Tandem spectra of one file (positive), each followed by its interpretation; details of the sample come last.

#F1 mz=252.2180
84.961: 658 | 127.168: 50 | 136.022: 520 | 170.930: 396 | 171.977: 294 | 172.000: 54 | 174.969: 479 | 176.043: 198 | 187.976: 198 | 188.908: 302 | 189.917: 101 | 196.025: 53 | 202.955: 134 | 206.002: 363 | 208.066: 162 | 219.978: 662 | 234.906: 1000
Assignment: Best ion formula, uncertain: C12H30NO4+. Another ion of the same compound would help confirm this. Some main peaks are unassigned, so the spectrum may be mixed. It comes off at 10.5 min.

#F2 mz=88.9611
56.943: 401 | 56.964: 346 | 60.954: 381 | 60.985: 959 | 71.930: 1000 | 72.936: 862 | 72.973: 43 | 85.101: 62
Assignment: Reads as inorganic or metal-containing ion. It comes off at 10.7 min.

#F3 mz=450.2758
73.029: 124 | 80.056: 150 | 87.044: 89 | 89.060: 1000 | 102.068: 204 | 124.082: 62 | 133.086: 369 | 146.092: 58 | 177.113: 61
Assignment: Formula: undetermined. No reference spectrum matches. It comes off at 10.8 min.

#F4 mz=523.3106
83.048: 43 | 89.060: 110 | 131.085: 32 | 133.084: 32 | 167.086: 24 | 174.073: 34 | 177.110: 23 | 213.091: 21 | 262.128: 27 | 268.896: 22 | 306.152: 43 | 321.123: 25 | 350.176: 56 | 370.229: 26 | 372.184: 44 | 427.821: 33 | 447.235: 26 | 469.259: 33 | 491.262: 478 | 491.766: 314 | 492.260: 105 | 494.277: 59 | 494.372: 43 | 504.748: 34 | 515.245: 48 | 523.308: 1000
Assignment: Formula: undetermined. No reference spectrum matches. It comes off at 10.9 min.

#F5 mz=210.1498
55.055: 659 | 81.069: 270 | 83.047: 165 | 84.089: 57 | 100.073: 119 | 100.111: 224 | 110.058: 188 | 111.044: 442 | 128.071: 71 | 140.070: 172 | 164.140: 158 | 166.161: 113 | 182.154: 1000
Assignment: Composition C12H20NO2+; not identified further. A better scan would help confirm this. It comes off at 11.1 min.
Peak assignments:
- 55.055: C4H7+ (loss of C8H13NO2)
- 111.044: C6H7O2+ (loss of C6H13N)
- 128.071: C6H10NO2+ (loss of C6H10)
- 182.154: C11H20NO+ (loss of CO)

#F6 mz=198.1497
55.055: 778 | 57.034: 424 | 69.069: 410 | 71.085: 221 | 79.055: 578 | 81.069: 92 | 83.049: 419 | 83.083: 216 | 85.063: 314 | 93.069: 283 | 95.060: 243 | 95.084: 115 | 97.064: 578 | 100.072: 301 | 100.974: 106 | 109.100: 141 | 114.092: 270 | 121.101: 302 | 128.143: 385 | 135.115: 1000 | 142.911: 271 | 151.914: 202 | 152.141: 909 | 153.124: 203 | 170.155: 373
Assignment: Composition C11H20NO2+; not identified further. It comes off at 11.3 min.

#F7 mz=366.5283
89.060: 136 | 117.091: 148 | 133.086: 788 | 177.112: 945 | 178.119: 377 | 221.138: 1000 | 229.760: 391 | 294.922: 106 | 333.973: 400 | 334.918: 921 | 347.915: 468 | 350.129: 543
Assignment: Formula: undetermined. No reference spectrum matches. It comes off at 11.3 min.

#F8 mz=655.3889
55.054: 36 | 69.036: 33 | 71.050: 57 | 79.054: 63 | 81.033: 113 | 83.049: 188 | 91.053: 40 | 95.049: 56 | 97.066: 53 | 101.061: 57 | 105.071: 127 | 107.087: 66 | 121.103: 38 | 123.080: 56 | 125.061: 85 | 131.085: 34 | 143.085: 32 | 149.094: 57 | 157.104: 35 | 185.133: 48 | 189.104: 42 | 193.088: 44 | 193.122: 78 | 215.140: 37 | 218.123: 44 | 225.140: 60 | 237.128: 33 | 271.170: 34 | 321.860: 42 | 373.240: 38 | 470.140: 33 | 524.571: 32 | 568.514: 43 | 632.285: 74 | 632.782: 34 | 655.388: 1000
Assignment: Formula: undetermined. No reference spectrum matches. It comes off at 11.5 min.

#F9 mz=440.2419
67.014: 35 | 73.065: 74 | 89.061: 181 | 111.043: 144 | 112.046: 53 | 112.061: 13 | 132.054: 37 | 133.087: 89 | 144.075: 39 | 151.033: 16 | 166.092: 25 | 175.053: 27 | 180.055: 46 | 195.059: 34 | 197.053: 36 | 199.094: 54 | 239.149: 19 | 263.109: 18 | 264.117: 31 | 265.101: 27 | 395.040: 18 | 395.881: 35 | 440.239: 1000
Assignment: Formula: undetermined. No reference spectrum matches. It comes off at 11.8 min.

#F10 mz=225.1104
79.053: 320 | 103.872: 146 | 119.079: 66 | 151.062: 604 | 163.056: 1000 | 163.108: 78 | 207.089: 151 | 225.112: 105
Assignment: Precursor loses C6H10O4 to 79.053. Formula: undetermined. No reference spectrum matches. It comes off at 11.8 min.

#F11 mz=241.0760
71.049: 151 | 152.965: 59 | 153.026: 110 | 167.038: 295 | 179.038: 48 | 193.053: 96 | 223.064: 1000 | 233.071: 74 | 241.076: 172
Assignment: Precursor loses H2O to 223.064. Formula: undetermined. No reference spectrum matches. It comes off at 11.8 min.

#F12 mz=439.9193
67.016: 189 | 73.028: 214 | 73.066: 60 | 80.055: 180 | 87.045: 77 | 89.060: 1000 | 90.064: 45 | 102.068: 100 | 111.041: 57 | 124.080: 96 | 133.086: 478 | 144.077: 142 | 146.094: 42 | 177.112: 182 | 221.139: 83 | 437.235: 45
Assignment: Formula: undetermined. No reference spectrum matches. It comes off at 11.8 min.

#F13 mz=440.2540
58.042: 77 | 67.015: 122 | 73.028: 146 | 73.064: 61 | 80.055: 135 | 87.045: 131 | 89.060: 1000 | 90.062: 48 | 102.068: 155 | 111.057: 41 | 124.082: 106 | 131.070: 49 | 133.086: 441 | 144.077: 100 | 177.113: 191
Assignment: Formula: undetermined. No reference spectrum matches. It comes off at 11.8 min.

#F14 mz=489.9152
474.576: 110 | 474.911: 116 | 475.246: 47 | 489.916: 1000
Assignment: Reads as inorganic or metal-containing ion. It comes off at 12.0 min.

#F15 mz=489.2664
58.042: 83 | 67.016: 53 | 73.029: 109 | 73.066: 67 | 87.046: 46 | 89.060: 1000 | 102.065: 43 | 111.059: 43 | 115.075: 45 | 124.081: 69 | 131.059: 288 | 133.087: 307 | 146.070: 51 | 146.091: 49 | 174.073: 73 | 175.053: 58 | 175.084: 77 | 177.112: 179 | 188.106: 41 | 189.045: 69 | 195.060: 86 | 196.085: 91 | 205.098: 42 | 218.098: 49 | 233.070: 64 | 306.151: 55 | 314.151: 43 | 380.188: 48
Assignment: Formula: undetermined. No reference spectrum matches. It comes off at 12.1 min.

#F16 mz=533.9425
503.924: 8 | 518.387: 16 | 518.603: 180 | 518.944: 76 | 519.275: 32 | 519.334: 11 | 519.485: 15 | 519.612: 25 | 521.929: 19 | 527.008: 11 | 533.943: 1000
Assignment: Reads as inorganic or metal-containing ion. It comes off at 12.2 min.

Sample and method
Sample origin: Mus musculus
Mass spectrometer: 6545 Q-TOF LC/MS
Extract: chloroform-methanol-water (1:3:1)
Treatment: untreated
Latitude and longitude as deposited: 40.00 N, 83.02 W
Material: bronchoalveolar lavage fluid
Health: healthy
Project: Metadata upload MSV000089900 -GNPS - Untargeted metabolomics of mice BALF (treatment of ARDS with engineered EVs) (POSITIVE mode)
